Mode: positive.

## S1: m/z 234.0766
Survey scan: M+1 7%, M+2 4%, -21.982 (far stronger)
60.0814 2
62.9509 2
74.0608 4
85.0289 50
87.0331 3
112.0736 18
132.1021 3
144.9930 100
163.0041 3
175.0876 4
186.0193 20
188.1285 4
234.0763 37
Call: Likely formula C7H17NO4S ([M+Na]+, ion C7H17NNaO4S+). RT 3.0 min. Energy setting: 35.
Ranked candidates for C7H17NO4S [M+Na]+: C[N+](C)(CCO)CCCS(=O)(=O)[O-] (0.34); other (0.66)
Peak assignments: 74.0608 C3H8NO+; 85.0289 C4H5O2+; 112.0736 C4H11NNaO+; 144.9930 C3H6NaO3S+ (loss of C4H11NO); 234.0763 C7H17NNaO4S+ (precursor)

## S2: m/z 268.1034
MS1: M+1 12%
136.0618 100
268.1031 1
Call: Likely Adenosine, Nc1ncnc2c1ncn2C1OC(CO)C(O)C1O or a close isomer (C10H13N5O4, [M+H]+). This scan alone may not settle the call. RT 3.6 min. Energy setting: 35.
Ranked candidates for C10H13N5O4 [M+H]+: Adenosine, Nc1ncnc2c1ncn2C1OC(CO)C(O)C1O (0.44); other (0.56)
Peak assignments: 136.0618 C5H6N5+; 268.1031 C10H14N5O4+ (precursor)

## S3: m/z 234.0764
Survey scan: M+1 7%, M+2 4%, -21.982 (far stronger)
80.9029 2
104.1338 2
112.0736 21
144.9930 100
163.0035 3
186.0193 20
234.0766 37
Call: [M+Na]+ of C7H17NO4S; best candidate, uncertain: C[N+](C)(CCO)CCCS(=O)(=O)[O-]. RT 4.0 min. Energy setting: 35.
Ranked candidates for C7H17NO4S [M+Na]+: C[N+](C)(CCO)CCCS(=O)(=O)[O-] (0.53); other (0.47)
Peak assignments: 112.0736 C4H11NNaO+; 144.9930 C3H6NaO3S+ (loss of C4H11NO); 234.0766 C7H17NNaO4S+ (precursor)

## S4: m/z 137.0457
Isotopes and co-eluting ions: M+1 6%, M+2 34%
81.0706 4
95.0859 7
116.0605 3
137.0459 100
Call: Tentative composition C5H5N4O+. RT 3.5 min. Energy setting: 35.

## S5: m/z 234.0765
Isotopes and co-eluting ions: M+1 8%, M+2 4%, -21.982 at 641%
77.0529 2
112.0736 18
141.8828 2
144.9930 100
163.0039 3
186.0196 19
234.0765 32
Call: [M+Na]+ of C7H17NO4S; best candidate, uncertain: C[N+](C)(CCO)CCCS(=O)(=O)[O-]. Likely class: Organic sulfonic acids and derivatives. RT 4.5 min. Energy setting: 35.
Ranked candidates for C7H17NO4S [M+Na]+: C[N+](C)(CCO)CCCS(=O)(=O)[O-] (0.53); other (0.47)
Peak assignments: 112.0736 C4H11NNaO+; 144.9930 C3H6NaO3S+ (loss of C4H11NO); 234.0765 C7H17NNaO4S+ (precursor)

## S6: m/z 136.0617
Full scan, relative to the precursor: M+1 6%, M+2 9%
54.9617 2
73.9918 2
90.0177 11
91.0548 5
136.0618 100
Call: Tentative composition C5H6N5+. RT 3.4 min. Energy setting: 35.

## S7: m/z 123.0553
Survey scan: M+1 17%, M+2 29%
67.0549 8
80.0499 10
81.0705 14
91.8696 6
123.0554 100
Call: Likely formula C6H6N2O ([M+H]+, ion C6H7N2O+). RT 4.2 min. Energy setting: 35.

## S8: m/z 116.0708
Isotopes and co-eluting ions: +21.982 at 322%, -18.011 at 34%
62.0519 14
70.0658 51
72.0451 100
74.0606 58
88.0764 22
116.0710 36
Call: Likely formula C5H9NO2 ([M+H]+, ion C5H10NO2+). RT 4.2 min. Energy setting: 35.
Peak assignments: 70.0658 C4H8N+ (loss of CH2O2); 72.0451 C3H6NO+ (loss of C2H4O); 74.0606 C3H8NO+ (loss of C2H2O); 88.0764 C4H10NO+ (loss of CO); 116.0710 C5H10NO2+ (precursor)

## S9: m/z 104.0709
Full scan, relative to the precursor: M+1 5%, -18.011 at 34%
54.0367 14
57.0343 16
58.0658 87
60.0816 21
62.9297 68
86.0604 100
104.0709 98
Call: [M+H]+ of C4H9NO2; a weak lead is 3-aminoisobutanoic acid, CC(CN)C(=O)O or something close to it. RT 4.0 min. Energy setting: 35.
Ranked candidates for C4H9NO2 [M+H]+: 3-aminoisobutanoic acid, CC(CN)C(=O)O (0.38); other (0.62)
Peak assignments: 57.0343 C3H5O+ (loss of CH5NO); 58.0658 C3H8N+ (loss of CH2O2); 60.0816 C3H10N+ (loss of CO2); 86.0604 C4H8NO+ (loss of H2O); 104.0709 C4H10NO2+ (precursor)

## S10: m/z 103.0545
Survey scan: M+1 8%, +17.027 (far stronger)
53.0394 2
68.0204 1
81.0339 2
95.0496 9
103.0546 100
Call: Composition C8H7+; not identified further. This scan alone may not settle the call. RT 4.1 min. Energy setting: 35.

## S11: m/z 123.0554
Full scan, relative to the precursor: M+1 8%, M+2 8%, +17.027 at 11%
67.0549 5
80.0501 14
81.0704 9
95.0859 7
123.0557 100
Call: Likely Nicotinamide, NC(=O)c1cccnc1 or a close isomer (C6H6N2O, [M+H]+). Likely class: Pyridines and derivatives. RT 3.3 min. Energy setting: 35.
Ranked candidates for C6H6N2O [M+H]+: Nicotinamide, NC(=O)c1cccnc1 (0.45); Isonicotinamide, NC(=O)c1ccncc1 (0.05); other (0.50)
Peak assignments: 67.0549 C5H7+ (loss of CN2O); 80.0501 C5H6N+ (loss of HNCO); 123.0557 C6H7N2O+ (precursor)

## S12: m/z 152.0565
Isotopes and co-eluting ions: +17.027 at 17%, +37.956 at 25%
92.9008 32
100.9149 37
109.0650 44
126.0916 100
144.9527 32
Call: Tentative composition C5H6N5O+. Some main peaks are unassigned, so the spectrum may be mixed. RT 3.9 min. Energy setting: 35.

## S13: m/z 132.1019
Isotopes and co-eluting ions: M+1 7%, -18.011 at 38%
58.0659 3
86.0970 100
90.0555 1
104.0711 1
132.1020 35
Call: Likely formula C6H13NO2 ([M+H]+, ion C6H14NO2+). RT 4.3 min. Energy setting: 35.
Ranked candidates for C6H13NO2 [M+H]+: tert-leucine, CC(C)(C)C(N)C(=O)O (0.07); Leucine, CC(C)CC(N)C(=O)O (0.03); other (0.90)
Peak assignments: 86.0970 C5H12N+ (loss of CH2O2); 132.1020 C6H14NO2+ (precursor)

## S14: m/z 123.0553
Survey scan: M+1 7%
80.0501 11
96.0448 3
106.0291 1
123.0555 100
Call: Likely Nicotinamide, NC(=O)c1cccnc1 or a close isomer (C6H6N2O, [M+H]+). Likely class: Pyridines and derivatives. RT 2.9 min. Energy setting: 35.
Ranked candidates for C6H6N2O [M+H]+: Nicotinamide, NC(=O)c1cccnc1 (0.46); other (0.54)
Peak assignments: 80.0501 C5H6N+ (loss of HNCO); 96.0448 C5H6NO+ (loss of HCN); 106.0291 C6H4NO+ (loss of NH3); 123.0555 C6H7N2O+ (precursor)

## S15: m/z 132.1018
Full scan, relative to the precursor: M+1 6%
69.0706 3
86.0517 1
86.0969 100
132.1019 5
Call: Likely formula C6H13NO2 ([M+H]+, ion C6H14NO2+). Likely class: Carboxylic acids and derivatives. RT 4.7 min. Energy setting: 35.
Ranked candidates for C6H13NO2 [M+H]+: Leucine, CC(C)CC(N)C(=O)O (0.32); Isoleucine, CCC(C)C(N)C(=O)O (0.09); 3-aminopentan-3-yl formate, CCC(N)(CC)OC=O (0.05); other (0.54)
Peak assignments: 86.0969 C5H12N+ (loss of CH2O2); 132.1019 C6H14NO2+ (precursor)

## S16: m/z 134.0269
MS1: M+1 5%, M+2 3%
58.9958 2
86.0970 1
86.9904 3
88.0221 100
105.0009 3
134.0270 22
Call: [M+H]+ of C4H7NO2S; a weak lead is Thiazolidine-4-carboxylic acid, O=C(O)C1CSCN1 or something close to it. Likely class: Carboxylic acids and derivatives. RT 3.5 min. Energy setting: 35.
Ranked candidates for C4H7NO2S [M+H]+: Thiazolidine-4-carboxylic acid, O=C(O)C1CSCN1 (0.42); other (0.58)
Peak assignments: 88.0221 C3H6NS+ (loss of CH2O2); 134.0270 C4H8NO2S+ (precursor)

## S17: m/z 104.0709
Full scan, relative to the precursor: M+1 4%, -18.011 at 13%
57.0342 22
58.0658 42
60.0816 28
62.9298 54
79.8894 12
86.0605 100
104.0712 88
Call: [M+H]+ of C4H9NO2; a weak lead is 3-aminoisobutanoic acid, CC(CN)C(=O)O or something close to it. RT 3.2 min. Energy setting: 35.
Ranked candidates for C4H9NO2 [M+H]+: 3-aminoisobutanoic acid, CC(CN)C(=O)O (0.38); other (0.62)
Peak assignments: 57.0342 C3H5O+ (loss of CH5NO); 58.0658 C3H8N+ (loss of CH2O2); 60.0816 C3H10N+ (loss of CO2); 86.0605 C4H8NO+ (loss of H2O); 104.0712 C4H10NO2+ (precursor)

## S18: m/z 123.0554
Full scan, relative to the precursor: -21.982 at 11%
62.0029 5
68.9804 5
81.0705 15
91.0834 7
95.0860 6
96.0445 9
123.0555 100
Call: Composition C6H7N2O+; not identified further. This scan alone may not settle the call. RT 3.9 min. Energy setting: 35.

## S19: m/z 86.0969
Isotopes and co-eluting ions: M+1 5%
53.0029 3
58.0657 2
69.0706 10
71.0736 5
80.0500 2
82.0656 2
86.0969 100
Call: Tentative composition C5H12N+. RT 4.4 min. Energy setting: 35.
Ranked candidates for C5H11N [M+H]+: Piperidine, C1CCNCC1 (0.10); 3-methylbut-3-en-2-amine, C=C(C)C(C)N (0.04); other (0.86)
Peak assignments: 58.0657 C3H8N+ (loss of C2H4); 69.0706 C5H9+ (loss of NH3); 86.0969 C5H12N+ (precursor)

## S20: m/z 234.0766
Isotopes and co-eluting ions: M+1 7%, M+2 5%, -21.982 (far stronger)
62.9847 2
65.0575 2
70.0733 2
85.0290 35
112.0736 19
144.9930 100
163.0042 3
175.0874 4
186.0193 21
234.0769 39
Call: Likely formula C7H17NO4S ([M+Na]+, ion C7H17NNaO4S+). RT 3.5 min. Energy setting: 35.
Ranked candidates for C7H17NO4S [M+Na]+: C[N+](C)(CCO)CCCS(=O)(=O)[O-] (0.34); other (0.66)
Peak assignments: 85.0290 C4H5O2+; 112.0736 C4H11NNaO+; 144.9930 C3H6NaO3S+ (loss of C4H11NO); 234.0769 C7H17NNaO4S+ (precursor)

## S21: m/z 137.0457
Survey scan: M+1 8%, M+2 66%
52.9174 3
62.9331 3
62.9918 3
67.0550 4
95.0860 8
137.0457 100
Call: Composition C5H5N4O+; not identified further. This scan alone may not settle the call. RT 3.1 min. Energy setting: 35.

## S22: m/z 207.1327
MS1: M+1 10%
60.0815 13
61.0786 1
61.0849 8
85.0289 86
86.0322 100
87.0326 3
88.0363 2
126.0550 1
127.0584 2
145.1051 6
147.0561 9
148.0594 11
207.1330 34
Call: Losses from the precursor: C3H9N to 148.0594. Low-mass fragments fit 60.0815 C3H10N+. RT 4.7 min. Energy setting: 35.

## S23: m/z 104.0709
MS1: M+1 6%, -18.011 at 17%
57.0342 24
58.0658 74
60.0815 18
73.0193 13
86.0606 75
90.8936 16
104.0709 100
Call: [M+H]+ of C4H9NO2; a weak lead is 3-aminoisobutanoic acid, CC(CN)C(=O)O or something close to it. RT 4.5 min. Energy setting: 35.
Ranked candidates for C4H9NO2 [M+H]+: 3-aminoisobutanoic acid, CC(CN)C(=O)O (0.34); other (0.66)
Peak assignments: 57.0342 C3H5O+ (loss of CH5NO); 58.0658 C3H8N+ (loss of CH2O2); 60.0815 C3H10N+ (loss of CO2); 86.0606 C4H8NO+ (loss of H2O); 104.0709 C4H10NO2+ (precursor)

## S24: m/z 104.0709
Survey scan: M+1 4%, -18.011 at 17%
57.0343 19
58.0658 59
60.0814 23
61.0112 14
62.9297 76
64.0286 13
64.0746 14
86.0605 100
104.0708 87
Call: [M+H]+ of C4H9NO2; a weak lead is 3-aminoisobutanoic acid, CC(CN)C(=O)O or something close to it. RT 3.6 min. Energy setting: 35.
Ranked candidates for C4H9NO2 [M+H]+: 3-aminoisobutanoic acid, CC(CN)C(=O)O (0.37); other (0.63)
Peak assignments: 57.0343 C3H5O+ (loss of CH5NO); 58.0658 C3H8N+ (loss of CH2O2); 60.0814 C3H10N+ (loss of CO2); 86.0605 C4H8NO+ (loss of H2O); 104.0708 C4H10NO2+ (precursor)

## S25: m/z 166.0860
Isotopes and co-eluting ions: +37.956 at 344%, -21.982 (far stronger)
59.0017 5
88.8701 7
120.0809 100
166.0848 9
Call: Likely formula C9H11NO2 ([M+H]+, ion C9H12NO2+). RT 4.6 min. Energy setting: 35.
Ranked candidates for C9H11NO2 [M+H]+: Phenylalanine, NC(Cc1ccccc1)C(=O)O (0.11); other (0.89)
Peak assignments: 120.0809 C8H10N+ (loss of CH2O2); 166.0848 C9H12NO2+ (precursor)

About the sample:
Source: Mus musculus
Instrument: Thermo Q Exactive Orbitrap
Genotype: wild type
Method: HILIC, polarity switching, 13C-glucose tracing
Material: placenta
Sample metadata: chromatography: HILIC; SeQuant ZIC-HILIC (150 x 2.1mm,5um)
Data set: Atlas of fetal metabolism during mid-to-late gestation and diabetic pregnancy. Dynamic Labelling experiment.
